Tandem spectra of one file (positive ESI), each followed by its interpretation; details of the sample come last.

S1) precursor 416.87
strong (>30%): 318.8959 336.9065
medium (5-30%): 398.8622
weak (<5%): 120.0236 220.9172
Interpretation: Reads as inorganic or metal-containing ion. Estimated probability 0.80. Retention time: 6.7 min.

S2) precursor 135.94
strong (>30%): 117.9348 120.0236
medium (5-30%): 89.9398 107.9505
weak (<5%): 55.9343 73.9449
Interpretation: Reads as inorganic or metal-containing ion. Estimated probability 0.80. Retention time: 4.3 min.

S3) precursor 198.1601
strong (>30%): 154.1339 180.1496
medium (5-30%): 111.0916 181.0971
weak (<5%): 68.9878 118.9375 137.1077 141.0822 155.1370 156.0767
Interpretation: Fragments with one fitting formula: 111.0916 C6H11N2+. Formula: undetermined. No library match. Retention time: 5.4 min.

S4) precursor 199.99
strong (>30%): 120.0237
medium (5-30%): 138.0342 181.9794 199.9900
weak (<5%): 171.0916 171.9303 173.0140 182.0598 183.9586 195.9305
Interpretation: Formula: undetermined. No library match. Retention time: 2.2 min.

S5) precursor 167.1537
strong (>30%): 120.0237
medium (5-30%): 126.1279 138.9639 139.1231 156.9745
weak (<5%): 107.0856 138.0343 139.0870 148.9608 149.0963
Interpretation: Fragments with one fitting formula: 139.1231 C8H15N2+, 126.1279 C8H16N+. Formula: undetermined. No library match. Retention time: 3.5 min.

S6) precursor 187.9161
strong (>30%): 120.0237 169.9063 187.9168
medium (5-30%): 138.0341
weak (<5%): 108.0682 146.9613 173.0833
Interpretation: Reads as inorganic or metal-containing ion. Estimated probability 0.80. Retention time: 3.5 min.

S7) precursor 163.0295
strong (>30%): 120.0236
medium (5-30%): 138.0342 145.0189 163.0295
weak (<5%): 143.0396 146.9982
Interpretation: Formula: undetermined. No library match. Retention time: 6.7 min.

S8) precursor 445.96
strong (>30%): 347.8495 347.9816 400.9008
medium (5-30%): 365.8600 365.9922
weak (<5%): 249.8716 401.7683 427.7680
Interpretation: Reads as inorganic or metal-containing ion. Estimated probability 0.80. Retention time: 5.2 min.

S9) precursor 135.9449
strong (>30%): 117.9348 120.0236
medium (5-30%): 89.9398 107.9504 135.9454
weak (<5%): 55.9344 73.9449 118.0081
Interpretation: Reads as inorganic or metal-containing ion. Estimated probability 0.80. Retention time: 3.3 min.

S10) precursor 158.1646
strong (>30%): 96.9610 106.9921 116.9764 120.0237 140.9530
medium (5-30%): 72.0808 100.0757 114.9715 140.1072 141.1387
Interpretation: Fragments with one fitting formula: 141.1387 C8H17N2+, 72.0808 C4H10N+. Formula: undetermined. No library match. Retention time: 4.8 min.

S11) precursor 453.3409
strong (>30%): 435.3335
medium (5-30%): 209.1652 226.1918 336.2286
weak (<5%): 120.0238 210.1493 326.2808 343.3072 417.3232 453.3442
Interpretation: Formula: undetermined. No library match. Retention time: 4.3 min.

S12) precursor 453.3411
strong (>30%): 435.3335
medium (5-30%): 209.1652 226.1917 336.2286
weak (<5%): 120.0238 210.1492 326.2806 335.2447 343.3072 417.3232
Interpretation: Formula: undetermined. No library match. Retention time: 3.2 min.

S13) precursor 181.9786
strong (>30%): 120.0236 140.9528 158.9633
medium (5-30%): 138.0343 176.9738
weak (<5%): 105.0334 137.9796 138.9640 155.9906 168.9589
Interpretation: Reads as inorganic or metal-containing ion. Estimated probability 0.80. Retention time: 3.9 min.

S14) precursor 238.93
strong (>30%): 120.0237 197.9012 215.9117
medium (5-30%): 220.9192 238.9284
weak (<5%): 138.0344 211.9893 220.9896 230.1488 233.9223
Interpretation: Reads as inorganic or metal-containing ion. Estimated probability 0.80. Retention time: 4.0 min.

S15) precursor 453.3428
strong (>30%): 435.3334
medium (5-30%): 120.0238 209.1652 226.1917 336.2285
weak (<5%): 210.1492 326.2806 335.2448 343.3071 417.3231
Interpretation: Formula: undetermined. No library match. Retention time: 2.2 min.

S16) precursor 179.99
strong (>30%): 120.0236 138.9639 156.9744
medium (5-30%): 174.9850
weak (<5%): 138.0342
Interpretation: Reads as inorganic or metal-containing ion. Estimated probability 0.80. Retention time: 3.8 min.

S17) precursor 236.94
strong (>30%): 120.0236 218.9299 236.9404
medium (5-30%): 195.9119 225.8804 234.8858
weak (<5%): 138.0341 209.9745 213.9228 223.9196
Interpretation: Reads as inorganic or metal-containing ion. Estimated probability 0.80. Retention time: 2.8 min.

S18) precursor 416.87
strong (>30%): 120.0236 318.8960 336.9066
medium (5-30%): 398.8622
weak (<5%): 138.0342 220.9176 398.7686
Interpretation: Reads as inorganic or metal-containing ion. Estimated probability 0.80. Retention time: 2.3 min.

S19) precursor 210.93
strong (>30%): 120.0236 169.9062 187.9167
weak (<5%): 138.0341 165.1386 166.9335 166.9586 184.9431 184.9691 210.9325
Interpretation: Reads as inorganic or metal-containing ion. Estimated probability 0.80. Retention time: 3.8 min.

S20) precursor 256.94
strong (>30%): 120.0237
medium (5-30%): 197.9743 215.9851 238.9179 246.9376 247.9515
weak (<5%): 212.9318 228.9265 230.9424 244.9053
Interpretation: Reads as inorganic or metal-containing ion. Estimated probability 0.80. Retention time: 6.8 min.

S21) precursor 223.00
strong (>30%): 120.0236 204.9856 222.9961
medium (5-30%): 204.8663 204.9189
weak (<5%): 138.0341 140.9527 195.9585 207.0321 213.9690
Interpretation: Reads as inorganic or metal-containing ion. Estimated probability 0.80. Retention time: 6.9 min.

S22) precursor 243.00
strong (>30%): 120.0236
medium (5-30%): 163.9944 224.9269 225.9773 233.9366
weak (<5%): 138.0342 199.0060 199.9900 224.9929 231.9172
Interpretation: Likely calcium adduct ion: CaC8H11O4S+. Estimated probability 0.59. Retention time: 6.9 min.

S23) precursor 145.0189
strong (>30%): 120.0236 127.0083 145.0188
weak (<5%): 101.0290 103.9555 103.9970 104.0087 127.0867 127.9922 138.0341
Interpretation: Likely aluminium adduct ion: AlC3H6N2O3+. Estimated probability 0.57. Retention time: 6.5 min.

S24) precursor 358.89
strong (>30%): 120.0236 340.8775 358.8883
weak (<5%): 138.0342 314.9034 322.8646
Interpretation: Reads as inorganic or metal-containing ion. Estimated probability 0.80. Retention time: 6.6 min.

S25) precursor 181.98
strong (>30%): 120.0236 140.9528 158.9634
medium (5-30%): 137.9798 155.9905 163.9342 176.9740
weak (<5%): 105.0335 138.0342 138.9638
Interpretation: Reads as inorganic or metal-containing ion. Estimated probability 0.80. Retention time: 6.8 min.

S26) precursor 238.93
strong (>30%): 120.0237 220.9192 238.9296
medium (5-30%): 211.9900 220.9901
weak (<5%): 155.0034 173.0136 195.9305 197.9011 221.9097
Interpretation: Reads as inorganic or metal-containing ion. Estimated probability 0.80. Retention time: 6.7 min.

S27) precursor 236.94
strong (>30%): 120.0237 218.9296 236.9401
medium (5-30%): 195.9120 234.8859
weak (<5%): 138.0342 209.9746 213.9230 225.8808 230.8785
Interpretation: Reads as inorganic or metal-containing ion. Estimated probability 0.80. Retention time: 3.6 min.

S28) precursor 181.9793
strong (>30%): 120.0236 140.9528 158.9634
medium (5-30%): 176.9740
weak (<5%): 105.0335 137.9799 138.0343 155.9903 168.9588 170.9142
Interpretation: Reads as inorganic or metal-containing ion. Estimated probability 0.80. Retention time: 2.8 min.

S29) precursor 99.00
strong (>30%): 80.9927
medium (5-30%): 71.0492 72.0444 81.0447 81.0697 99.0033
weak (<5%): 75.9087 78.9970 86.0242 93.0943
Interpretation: Formula: undetermined. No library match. Retention time: 4.4 min.

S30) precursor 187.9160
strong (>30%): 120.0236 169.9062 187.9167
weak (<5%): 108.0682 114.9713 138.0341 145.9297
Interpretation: Reads as inorganic or metal-containing ion. Estimated probability 0.80. Retention time: 4.6 min.

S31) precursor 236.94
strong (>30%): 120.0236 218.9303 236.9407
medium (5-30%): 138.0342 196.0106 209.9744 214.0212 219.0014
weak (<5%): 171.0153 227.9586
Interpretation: Reads as inorganic or metal-containing ion. Estimated probability 0.80. Retention time: 6.6 min.

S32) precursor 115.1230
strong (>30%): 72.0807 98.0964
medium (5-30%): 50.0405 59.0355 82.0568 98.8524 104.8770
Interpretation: Fragments with one fitting formula: 98.0964 C6H12N+, 72.0807 C4H10N+. Formula: undetermined. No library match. Retention time: 5.9 min.

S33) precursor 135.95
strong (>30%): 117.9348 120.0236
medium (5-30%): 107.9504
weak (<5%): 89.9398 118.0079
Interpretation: Reads as inorganic or metal-containing ion. Estimated probability 0.80. Retention time: 2.3 min.

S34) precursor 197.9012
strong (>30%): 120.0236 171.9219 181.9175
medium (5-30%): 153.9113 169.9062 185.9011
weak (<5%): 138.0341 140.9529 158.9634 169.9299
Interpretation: Reads as inorganic or metal-containing ion. Estimated probability 0.80. Retention time: 2.7 min.

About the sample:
Source given for the study: environmental samples
Acquired on: LTQ Orbitrap Velos Pro
Study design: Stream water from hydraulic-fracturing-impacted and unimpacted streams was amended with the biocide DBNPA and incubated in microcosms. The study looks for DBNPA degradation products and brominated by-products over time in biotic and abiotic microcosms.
Material: stream water
Setting: Laurel stream
Time: day 14
Microcosm type: biotic
Treatment: DBNPA biocide
Health: hydraulic fracturing impacted
Title: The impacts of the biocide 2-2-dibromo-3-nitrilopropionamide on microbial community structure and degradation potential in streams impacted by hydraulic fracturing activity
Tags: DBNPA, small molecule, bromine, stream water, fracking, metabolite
